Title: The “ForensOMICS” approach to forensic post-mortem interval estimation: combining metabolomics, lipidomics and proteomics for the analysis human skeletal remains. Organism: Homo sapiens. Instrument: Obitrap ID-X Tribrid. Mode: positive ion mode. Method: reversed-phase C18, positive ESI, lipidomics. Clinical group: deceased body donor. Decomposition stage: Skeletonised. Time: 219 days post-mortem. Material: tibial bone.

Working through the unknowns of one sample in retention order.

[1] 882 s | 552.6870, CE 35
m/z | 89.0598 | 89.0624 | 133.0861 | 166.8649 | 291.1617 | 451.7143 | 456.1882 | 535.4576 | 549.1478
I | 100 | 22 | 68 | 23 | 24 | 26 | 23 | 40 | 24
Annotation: Fragments with one fitting formula: 89.0598 C4H9O2+. Commonly read as 89.0598 (polyethylene glycol unit), though other structures fit.

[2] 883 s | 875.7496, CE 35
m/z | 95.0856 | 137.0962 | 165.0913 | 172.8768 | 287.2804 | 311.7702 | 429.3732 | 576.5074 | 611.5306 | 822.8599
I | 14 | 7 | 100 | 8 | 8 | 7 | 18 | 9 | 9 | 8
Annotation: Fragments with one fitting formula: 165.0913 C10H13O2+, 137.0962 C9H13O+, 95.0856 C7H11+. The spectrum may be mixed.

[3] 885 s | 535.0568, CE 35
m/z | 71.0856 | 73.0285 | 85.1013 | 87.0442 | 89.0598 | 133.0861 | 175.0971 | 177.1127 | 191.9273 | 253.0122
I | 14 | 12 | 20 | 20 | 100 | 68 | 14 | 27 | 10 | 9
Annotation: Fragments with one fitting formula: 89.0598 C4H9O2+, 87.0442 C4H7O2+, 85.1013 C6H13+, 73.0285 C3H5O2+, 71.0856 C5H11+. Commonly read as 89.0598 (polyethylene glycol unit), though other structures fit.

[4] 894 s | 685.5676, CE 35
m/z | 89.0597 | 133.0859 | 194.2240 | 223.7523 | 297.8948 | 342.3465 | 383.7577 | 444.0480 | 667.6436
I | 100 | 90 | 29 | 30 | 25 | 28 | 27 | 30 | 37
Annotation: Tentative composition C36H78NO10+. What was isolated is the M+1 isotope of that ion. The spectrum may be mixed.

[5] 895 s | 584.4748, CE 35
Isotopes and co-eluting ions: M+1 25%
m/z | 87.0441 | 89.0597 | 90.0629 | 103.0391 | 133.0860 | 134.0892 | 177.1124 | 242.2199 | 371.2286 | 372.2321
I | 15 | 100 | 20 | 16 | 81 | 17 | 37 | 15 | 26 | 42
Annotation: Tentatively CCCCCCCCCCCCCCOCCOCCOCCOCCOCCOCCOCCOCCO or a related isomer (C30H62O9, [M+NH4]+). Likely class: Organooxygen compounds. (p = 0.52).
Candidates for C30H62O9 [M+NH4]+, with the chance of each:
- 0.34 CCCCCCCCCCCCCCOCCOCCOCCOCCOCCOCCOCCOCCO
- 0.66 something else
Peak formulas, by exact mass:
- 371.2286 C16H35O9+
- 177.1124 C8H17O4+
- 103.0391 C4H7O3+
- 89.0597 C4H9O2+
- 87.0441 C4H7O2+

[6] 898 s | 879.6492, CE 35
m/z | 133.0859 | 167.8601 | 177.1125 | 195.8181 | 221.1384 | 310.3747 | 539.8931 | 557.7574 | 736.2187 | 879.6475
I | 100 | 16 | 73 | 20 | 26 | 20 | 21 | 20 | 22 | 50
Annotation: No confident match or formula.

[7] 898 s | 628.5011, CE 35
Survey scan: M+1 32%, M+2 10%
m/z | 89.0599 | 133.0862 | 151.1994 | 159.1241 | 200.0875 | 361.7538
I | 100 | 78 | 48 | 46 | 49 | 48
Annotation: Ion C32H70NO10+, likely [M+NH4]+ of C32H66O10; structure open.

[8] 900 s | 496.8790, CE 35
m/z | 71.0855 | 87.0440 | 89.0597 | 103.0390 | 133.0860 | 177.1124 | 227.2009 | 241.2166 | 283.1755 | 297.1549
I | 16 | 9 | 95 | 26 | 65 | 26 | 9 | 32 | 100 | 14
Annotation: Fragments with one fitting formula: 103.0390 C4H7O3+, 89.0597 C4H9O2+, 87.0440 C4H7O2+, 71.0855 C5H11+. Commonly read as 89.0597 (polyethylene glycol unit), though other structures fit.
